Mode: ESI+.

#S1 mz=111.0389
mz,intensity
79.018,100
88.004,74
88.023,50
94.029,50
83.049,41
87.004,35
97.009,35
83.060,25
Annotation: No confident formula. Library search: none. Retention time: 2.7 min.

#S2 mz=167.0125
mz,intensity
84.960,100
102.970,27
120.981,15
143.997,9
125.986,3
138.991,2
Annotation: Likely inorganic or metal-containing ion. Retention time: 2.8 min.

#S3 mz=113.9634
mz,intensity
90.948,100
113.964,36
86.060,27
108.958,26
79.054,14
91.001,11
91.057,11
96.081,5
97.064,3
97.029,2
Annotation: No confident formula. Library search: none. Retention time: 2.8 min.

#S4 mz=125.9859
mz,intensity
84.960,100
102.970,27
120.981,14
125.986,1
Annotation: Probably not a sample metabolite as such: calcium adduct ion, CaC3H4NO2+. Retention time: 2.9 min.

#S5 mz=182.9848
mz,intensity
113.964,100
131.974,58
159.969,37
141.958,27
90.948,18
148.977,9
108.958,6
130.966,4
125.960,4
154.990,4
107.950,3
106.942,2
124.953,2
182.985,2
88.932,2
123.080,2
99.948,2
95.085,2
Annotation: Likely inorganic or metal-containing ion. Retention time: 2.9 min.

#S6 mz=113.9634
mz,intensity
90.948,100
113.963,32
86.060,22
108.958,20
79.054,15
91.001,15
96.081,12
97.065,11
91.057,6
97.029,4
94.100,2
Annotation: No confident formula. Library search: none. Retention time: 3.0 min.

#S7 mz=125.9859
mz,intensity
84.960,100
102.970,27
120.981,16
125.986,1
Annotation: Probably not a sample metabolite as such: calcium adduct ion, CaC3H4NO2+. Retention time: 3.0 min.

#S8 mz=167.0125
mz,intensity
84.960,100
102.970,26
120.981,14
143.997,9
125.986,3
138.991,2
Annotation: Likely inorganic or metal-containing ion. Retention time: 3.0 min.

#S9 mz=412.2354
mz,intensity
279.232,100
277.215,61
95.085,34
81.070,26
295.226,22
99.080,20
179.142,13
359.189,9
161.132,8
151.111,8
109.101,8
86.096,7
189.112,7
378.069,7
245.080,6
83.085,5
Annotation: Best ion formula, uncertain: C18H38NO7S+. A better scan would help confirm this. Retention time: 3.0 min.

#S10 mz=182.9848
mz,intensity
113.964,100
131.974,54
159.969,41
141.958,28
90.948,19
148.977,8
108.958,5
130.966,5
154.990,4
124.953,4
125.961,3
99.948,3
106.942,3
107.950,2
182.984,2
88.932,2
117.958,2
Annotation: Probably not a sample metabolite as such: iron adduct ion, FeC5H7N2O2+. Retention time: 3.1 min.

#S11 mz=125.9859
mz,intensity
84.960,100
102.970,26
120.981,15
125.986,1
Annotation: Probably not a sample metabolite as such: calcium adduct ion, CaC3H4NO2+. Retention time: 3.1 min.

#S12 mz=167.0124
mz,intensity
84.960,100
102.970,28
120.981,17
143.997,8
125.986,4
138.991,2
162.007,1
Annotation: Likely inorganic or metal-containing ion. Retention time: 3.1 min.

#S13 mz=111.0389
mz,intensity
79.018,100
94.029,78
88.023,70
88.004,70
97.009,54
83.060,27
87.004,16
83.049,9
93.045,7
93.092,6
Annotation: No confident formula. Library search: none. Retention time: 3.1 min.

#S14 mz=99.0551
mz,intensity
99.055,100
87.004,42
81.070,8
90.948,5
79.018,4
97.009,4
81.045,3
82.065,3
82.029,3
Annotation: Best ion formula, uncertain: C4H7N2O+. Retention time: 3.2 min.

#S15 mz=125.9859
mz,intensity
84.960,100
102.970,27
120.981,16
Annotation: Probably not a sample metabolite as such: calcium adduct ion, CaC3H4NO2+. Retention time: 3.2 min.

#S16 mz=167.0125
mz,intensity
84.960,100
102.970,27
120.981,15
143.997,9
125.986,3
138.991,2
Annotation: Likely inorganic or metal-containing ion. Retention time: 3.2 min.

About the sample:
Species: Homo sapiens
MS platform: Q Exactive
This injection: method: C18 reverse phase, ESI positive, Q Exactive; extract: methanol-water (1:1); clinical group: no disease reported; material: tooth powder
Data set: phase2 1000 teeth
Keywords: Teeth, Stains
Accession: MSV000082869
